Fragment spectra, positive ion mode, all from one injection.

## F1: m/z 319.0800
- intense: 259.060 [C14H11O5+ loss of C2H4O2]
- moderate: 151.039 [C8H7O3+] 301.069 [C16H13O6+ loss of H2O]
- faint: 56.929 56.960 106.860 191.772 217.048 [C12H9O4+]
Assignment: [M+H]+ of C16H14O7, probably Octoketide 4b, Cc1cc(O)cc2c1C(=O)CC(O)(Cc1cc(=O)cc(O)o1)O2. Class: Benzopyrans. It comes off at 31.1 min.
Possible structures for C16H14O7 [M+H]+ (probability): Octoketide 4b, Cc1cc(O)cc2c1C(=O)CC(O)(Cc1cc(=O)cc(O)o1)O2, p=82%; not listed, p=18%

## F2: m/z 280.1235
- intense: 196.064 [C7H10N5S+ loss of C5H8O]
- moderate: 194.049 [C7H8N5S+ loss of C5H10O] 262.111 [C12H16N5S+ loss of H2O] 280.122 [C12H18N5OS+ (precursor)]
- faint: 165.022 206.048 208.064 212.059 [C7H10N5OS+ loss of C5H8] 224.059 [C8H10N5OS+ loss of C4H8] 245.085 [C12H13N4S+ loss of H2O + NH3]
Assignment: Best ion formula, uncertain: C12H18N5OS+. It comes off at 31.1 min.
Possible structures for C12H17N5OS [M+H]+ (probability): CSc1nc(N(C)CC=C(C)CO)c2[nH]cnc2n1 (in silico), p=17%; not listed, p=83%

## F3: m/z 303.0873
- intense: 215.069 [C13H11O3+ loss of C3H4O3] 258.075 261.075 [C14H13O5+ loss of C2H2O]
- moderate: 187.075 [C12H11O2+] 222.055 240.065 243.065 [C14H11O4+ loss of C2H4O2] 285.076 [C16H13O5+ loss of H2O] 286.071 303.085 [C16H15O6+ (precursor)]
Assignment: Best ion formula, uncertain: C16H15O6+. It comes off at 31.1 min.

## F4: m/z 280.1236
- intense: 196.064 [C7H10N5S+ loss of C5H8O]
- moderate: 194.049 [C7H8N5S+ loss of C5H10O] 262.111 [C12H16N5S+ loss of H2O] 280.121 [C12H18N5OS+ (precursor)]
- faint: 165.023 206.049 208.065 212.059 [C7H10N5OS+ loss of C5H8] 224.059 [C8H10N5OS+ loss of C4H8] 245.084 [C12H13N4S+ loss of H2O + NH3]
Assignment: Best ion formula, uncertain: C12H18N5OS+. It comes off at 31.2 min.
Possible structures for C12H17N5OS [M+H]+ (probability): CSc1nc(N(C)CC=C(C)CO)c2[nH]cnc2n1 (in silico), p=17%; not listed, p=83%

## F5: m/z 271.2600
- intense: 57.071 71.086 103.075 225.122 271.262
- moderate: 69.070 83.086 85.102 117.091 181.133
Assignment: Fragments with one fitting formula: 71.086 C5H11+, 69.070 C5H9+. No confident formula. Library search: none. It comes off at 31.2 min.

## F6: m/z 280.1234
- intense: 196.064 [C7H10N5S+ loss of C5H8O]
- moderate: 194.049 [C7H8N5S+ loss of C5H10O] 262.111 [C12H16N5S+ loss of H2O] 280.122 [C12H18N5OS+ (precursor)]
- faint: 165.022 206.049 208.064 212.059 [C7H10N5OS+ loss of C5H8] 224.059 [C8H10N5OS+ loss of C4H8] 245.085 [C12H13N4S+ loss of H2O + NH3]
Assignment: Best ion formula, uncertain: C12H18N5OS+. It comes off at 31.2 min.
Possible structures for C12H17N5OS [M+H]+ (probability): CSc1nc(N(C)CC=C(C)CO)c2[nH]cnc2n1 (in silico), p=17%; not listed, p=83%

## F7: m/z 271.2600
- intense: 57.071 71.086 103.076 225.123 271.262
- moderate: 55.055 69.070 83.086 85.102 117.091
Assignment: Fragments with one fitting formula: 71.086 C5H11+, 69.070 C5H9+, 57.071 C4H9+. No confident formula. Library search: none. It comes off at 31.2 min.

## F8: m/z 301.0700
- intense: 217.049 [C12H9O4+ loss of C4H4O2] 259.059 [C14H11O5+ loss of C2H2O]
- moderate: 301.070 [C16H13O6+ (precursor)]
- faint: 57.015 67.918 134.931 146.859 227.118 241.050 [C14H9O4+ loss of C2H4O2] 283.060 [C16H11O5+ loss of H2O]
Assignment: Best ion formula, uncertain: C16H13O6+. It comes off at 31.2 min.

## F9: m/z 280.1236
- intense: 196.065 [C7H10N5S+ loss of C5H8O]
- moderate: 194.049 [C7H8N5S+ loss of C5H10O] 262.111 [C12H16N5S+ loss of H2O] 280.122 [C12H18N5OS+ (precursor)]
- faint: 165.022 206.049 208.065 212.059 [C7H10N5OS+ loss of C5H8] 224.059 [C8H10N5OS+ loss of C4H8] 245.085 [C12H13N4S+ loss of H2O + NH3]
Assignment: Best ion formula, uncertain: C12H18N5OS+. It comes off at 31.2 min.
Possible structures for C12H17N5OS [M+H]+ (probability): CSc1nc(N(C)CC=C(C)CO)c2[nH]cnc2n1 (in silico), p=17%; not listed, p=83%

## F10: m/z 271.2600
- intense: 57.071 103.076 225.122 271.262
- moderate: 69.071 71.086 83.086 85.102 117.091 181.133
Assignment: Fragments with one fitting formula: 71.086 C5H11+, 69.071 C5H9+. No confident formula. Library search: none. It comes off at 31.2 min.

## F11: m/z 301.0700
- intense: 217.049 [C12H9O4+ loss of C4H4O2] 259.059 [C14H11O5+ loss of C2H2O]
- moderate: 283.060 [C16H11O5+ loss of H2O] 301.070 [C16H13O6+ (precursor)]
- faint: 91.067 115.100 118.959 149.895 227.118 241.049 [C14H9O4+ loss of C2H4O2]
Assignment: Best ion formula, uncertain: C16H13O6+. It comes off at 31.2 min.

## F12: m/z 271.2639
- intense: 57.071 [C4H9+] 71.086 [C5H11+] 103.076 [C5H11O2+] 225.122 271.262 [C17H35O2+ (precursor)]
- moderate: 69.070 [C5H9+] 83.086 [C6H11+] 85.102 [C6H13+] 117.091 [C6H13O2+] 181.133
Assignment: C17H35O2+; most likely C17H34O2 as [M+H]+. No structure assigned. Class: Fatty Acyls. It comes off at 31.2 min.
Possible structures for C17H34O2 [M+H]+ (probability): Methyl hexadecanoate, CCCCCCCCCCCCCCCC(=O)OC, p=36%; not listed, p=64%

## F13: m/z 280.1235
- intense: 196.064 [C7H10N5S+ loss of C5H8O]
- moderate: 194.049 [C7H8N5S+ loss of C5H10O] 262.111 [C12H16N5S+ loss of H2O] 280.122 [C12H18N5OS+ (precursor)]
- faint: 165.023 206.049 208.065 212.059 [C7H10N5OS+ loss of C5H8] 224.059 [C8H10N5OS+ loss of C4H8] 245.085 [C12H13N4S+ loss of H2O + NH3]
Assignment: Best ion formula, uncertain: C12H18N5OS+. It comes off at 31.2 min.
Possible structures for C12H17N5OS [M+H]+ (probability): CSc1nc(N(C)CC=C(C)CO)c2[nH]cnc2n1 (in silico), p=17%; not listed, p=83%

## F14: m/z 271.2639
- intense: 57.071 [C4H9+] 71.086 [C5H11+] 103.076 [C5H11O2+] 225.123 271.262 [C17H35O2+ (precursor)]
- moderate: 69.070 [C5H9+] 83.086 [C6H11+] 85.102 [C6H13+] 117.091 [C6H13O2+] 181.133
Assignment: C17H35O2+; most likely C17H34O2 as [M+H]+. No structure assigned. Class: Fatty Acyls. It comes off at 31.3 min.
Possible structures for C17H34O2 [M+H]+ (probability): Methyl hexadecanoate, CCCCCCCCCCCCCCCC(=O)OC, p=37%; not listed, p=63%

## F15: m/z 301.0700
- intense: 217.049 [C12H9O4+ loss of C4H4O2] 259.059 [C14H11O5+ loss of C2H2O]
- moderate: 227.118 301.070 [C16H13O6+ (precursor)]
- faint: 65.082 137.003 141.910 172.092 283.060 [C16H11O5+ loss of H2O]
Assignment: Best ion formula, uncertain: C16H13O6+. It comes off at 31.3 min.

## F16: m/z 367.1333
- intense: 69.034 [C4H5O+] 168.047 [C8H10NOS+] 194.063 [C10H12NOS+] 222.058 [C11H12NO2S+]
- moderate: 136.075 [C8H10NO+] 152.052 [C8H10NS+] 204.101 [C12H14NO2+] 236.073 [C12H14NO2S+] 238.089 [C12H16NO2S+] 239.084 [C11H15N2O2S+]
Assignment: Best ion formula, uncertain: C17H23N2O5S+. It comes off at 31.3 min.

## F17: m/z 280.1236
- intense: 196.064 [C7H10N5S+ loss of C5H8O]
- moderate: 194.049 [C7H8N5S+ loss of C5H10O] 262.111 [C12H16N5S+ loss of H2O] 280.122 [C12H18N5OS+ (precursor)]
- faint: 151.039 206.050 208.065 212.059 224.059 [C8H10N5OS+ loss of C4H8] 245.085 [C12H13N4S+ loss of H2O + NH3]
Assignment: Best ion formula, uncertain: C12H18N5OS+. It comes off at 31.3 min.
Possible structures for C12H17N5OS [M+H]+ (probability): CSc1nc(N(C)CC=C(C)CO)c2[nH]cnc2n1 (in silico), p=17%; not listed, p=83%

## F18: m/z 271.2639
- intense: 57.071 [C4H9+] 103.076 [C5H11O2+] 225.122 271.262 [C17H35O2+ (precursor)]
- moderate: 69.071 [C5H9+] 71.086 [C5H11+] 83.086 [C6H11+] 85.102 [C6H13+] 117.091 [C6H13O2+] 181.133
Assignment: C17H35O2+; most likely C17H34O2 as [M+H]+. No structure assigned. Class: Fatty Acyls. It comes off at 31.3 min.
Possible structures for C17H34O2 [M+H]+ (probability): Methyl hexadecanoate, CCCCCCCCCCCCCCCC(=O)OC, p=37%; not listed, p=63%

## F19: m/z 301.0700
- intense: 217.049 [C12H9O4+ loss of C4H4O2]
- moderate: 259.060 [C14H11O5+ loss of C2H2O] 301.069 [C16H13O6+ (precursor)]
- faint: 80.050 160.837 167.115 227.118 241.049 [C14H9O4+ loss of C2H4O2] 265.853 283.060 [C16H11O5+ loss of H2O]
Assignment: Best ion formula, uncertain: C16H13O6+. It comes off at 31.3 min.

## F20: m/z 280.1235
- intense: 196.065 [C7H10N5S+ loss of C5H8O]
- moderate: 262.111 [C12H16N5S+ loss of H2O] 280.121 [C12H18N5OS+ (precursor)]
- faint: 151.038 165.022 194.049 [C7H8N5S+ loss of C5H10O] 208.064 212.059 224.060 245.085 [C12H13N4S+ loss of H2O + NH3]
Assignment: Best ion formula, uncertain: C12H18N5OS+. It comes off at 31.3 min.
Possible structures for C12H17N5OS [M+H]+ (probability): CSc1nc(N(C)CC=C(C)CO)c2[nH]cnc2n1 (in silico), p=17%; not listed, p=83%

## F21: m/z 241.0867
- intense: 241.085 [C15H13O3+ (precursor)]
- moderate: 198.067 [C13H10O2+•] 199.075 [C13H11O2+ loss of C2H2O] 223.074 [C15H11O2+ loss of H2O]
- faint: 195.080 [C14H11O+ loss of CH2O2]
Assignment: C15H13O3+; most likely C15H12O3 as [M+H]+. No structure assigned. It comes off at 31.3 min.

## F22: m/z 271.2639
- intense: 57.071 [C4H9+] 103.075 [C5H11O2+] 225.122 271.262 [C17H35O2+ (precursor)]
- moderate: 69.071 [C5H9+] 71.086 [C5H11+] 83.086 [C6H11+] 85.102 [C6H13+] 117.091 [C6H13O2+] 181.133
Assignment: C17H35O2+; most likely C17H34O2 as [M+H]+. No structure assigned. Class: Fatty Acyls. It comes off at 31.3 min.
Possible structures for C17H34O2 [M+H]+ (probability): Methyl hexadecanoate, CCCCCCCCCCCCCCCC(=O)OC, p=37%; not listed, p=63%

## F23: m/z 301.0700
- intense: 217.049 [C12H9O4+ loss of C4H4O2]
- moderate: 227.117 259.059 [C14H11O5+ loss of C2H2O] 301.068 [C16H13O6+ (precursor)]
- faint: 136.038 189.055 [C11H9O3+] 207.790 240.138 241.050 [C14H9O4+ loss of C2H4O2] 283.059 [C16H11O5+ loss of H2O]
Assignment: Best ion formula, uncertain: C16H13O6+. It comes off at 31.3 min.

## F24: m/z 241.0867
- intense: 241.085 [C15H13O3+ (precursor)]
- moderate: 198.067 [C13H10O2+•] 199.075 [C13H11O2+ loss of C2H2O] 223.074 [C15H11O2+ loss of H2O]
- faint: 195.079 [C14H11O+ loss of CH2O2]
Assignment: C15H13O3+; most likely C15H12O3 as [M+H]+. No structure assigned. It comes off at 31.3 min.

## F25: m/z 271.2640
- intense: 57.071 [C4H9+] 181.133 225.122 271.262 [C17H35O2+ (precursor)]
- moderate: 69.071 [C5H9+] 71.086 [C5H11+] 83.086 [C6H11+] 85.101 [C6H13+] 103.076 [C5H11O2+] 117.091 [C6H13O2+]
Assignment: C17H35O2+; most likely C17H34O2 as [M+H]+. No structure assigned. Class: Fatty Acyls. It comes off at 31.3 min.
Possible structures for C17H34O2 [M+H]+ (probability): Methyl hexadecanoate, CCCCCCCCCCCCCCCC(=O)OC, p=6%; not listed, p=94%

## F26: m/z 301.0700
- intense: 217.049 [C12H9O4+ loss of C4H4O2] 259.059 [C14H11O5+ loss of C2H2O]
- moderate: 227.118 301.070 [C16H13O6+ (precursor)]
- faint: 80.050 114.060 183.048 233.018 240.139 255.112
Assignment: The ion is C16H13O6+. This scan alone may not settle the call. It comes off at 31.3 min.

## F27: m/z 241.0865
- intense: 241.085 [C15H13O3+ (precursor)]
- moderate: 198.067 [C13H10O2+•] 199.075 [C13H11O2+ loss of C2H2O] 223.075 [C15H11O2+ loss of H2O]
- faint: 195.080 [C14H11O+ loss of CH2O2]
Assignment: C15H13O3+; most likely C15H12O3 as [M+H]+. No structure assigned. It comes off at 31.4 min.

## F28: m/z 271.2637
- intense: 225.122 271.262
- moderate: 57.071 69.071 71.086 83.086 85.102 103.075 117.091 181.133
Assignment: C17H35O2+; most likely C17H34O2 as [M+H]+. No structure assigned. It comes off at 31.4 min.

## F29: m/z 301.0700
- intense: 217.049 [C12H9O4+ loss of C4H4O2] 259.059 [C14H11O5+ loss of C2H2O]
- moderate: 227.118 301.068 [C16H13O6+ (precursor)]
- faint: 80.050 135.055 167.984 217.782 283.058 [C16H11O5+ loss of H2O]
Assignment: Best ion formula, uncertain: C16H13O6+. It comes off at 31.4 min.

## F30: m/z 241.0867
- intense: 241.085 [C15H13O3+ (precursor)]
- moderate: 198.067 [C13H10O2+•] 199.075 [C13H11O2+ loss of C2H2O] 223.074 [C15H11O2+ loss of H2O]
- faint: 195.080 [C14H11O+ loss of CH2O2]
Assignment: C15H13O3+; most likely C15H12O3 as [M+H]+. No structure assigned. It comes off at 31.4 min.

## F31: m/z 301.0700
- intense: 217.049 [C12H9O4+ loss of C4H4O2]
- moderate: 227.117 259.059 [C14H11O5+ loss of C2H2O] 301.069 [C16H13O6+ (precursor)]
- faint: 80.050 87.964 136.039 189.055 240.138 283.057
Assignment: Best ion formula, uncertain: C16H13O6+. It comes off at 31.4 min.

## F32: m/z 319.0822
- intense: 259.059 [C14H11O5+ loss of C2H4O2]
- moderate: 127.039 [C6H7O3+] 151.039 [C8H7O3+] 256.095 273.076 [C15H13O5+ loss of CH2O2] 301.069 [C16H13O6+ loss of H2O] 319.079 [C16H15O7+ (precursor)]
- faint: 90.948
Assignment: Likely Octoketide 4b, Cc1cc(O)cc2c1C(=O)CC(O)(Cc1cc(=O)cc(O)o1)O2 or a close isomer (C16H14O7, [M+H]+). It comes off at 31.4 min.
Possible structures for C16H14O7 [M+H]+ (probability): Octoketide 4b, Cc1cc(O)cc2c1C(=O)CC(O)(Cc1cc(=O)cc(O)o1)O2, p=45%; not listed, p=55%

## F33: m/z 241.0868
- intense: 241.085 [C15H13O3+ (precursor)]
- moderate: 198.067 [C13H10O2+•] 199.075 [C13H11O2+ loss of C2H2O] 223.075 [C15H11O2+ loss of H2O]
- faint: 195.080 [C14H11O+ loss of CH2O2]
Assignment: C15H13O3+; most likely C15H12O3 as [M+H]+. No structure assigned. It comes off at 31.4 min.

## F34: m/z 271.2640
- intense: 57.071 [C4H9+] 103.076 [C5H11O2+] 225.122 271.262 [C17H35O2+ (precursor)]
- moderate: 69.071 [C5H9+] 71.086 [C5H11+] 83.086 [C6H11+] 85.102 [C6H13+] 95.086 [C7H11+] 117.091 [C6H13O2+]
Assignment: C17H35O2+; most likely C17H34O2 as [M+H]+. No structure assigned. Class: Fatty Acyls. It comes off at 31.4 min.
Possible structures for C17H34O2 [M+H]+ (probability): Methyl hexadecanoate, CCCCCCCCCCCCCCCC(=O)OC, p=37%; not listed, p=63%

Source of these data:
Sample origin: Streptomyces coelicolor
Acquired on: Diones UltiMate 3000
Preparation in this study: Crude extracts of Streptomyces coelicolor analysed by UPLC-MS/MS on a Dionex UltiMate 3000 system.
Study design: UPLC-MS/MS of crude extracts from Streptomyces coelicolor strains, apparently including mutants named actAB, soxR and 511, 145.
Project: Streptomyces data August 2019
Tags: Streptomyces
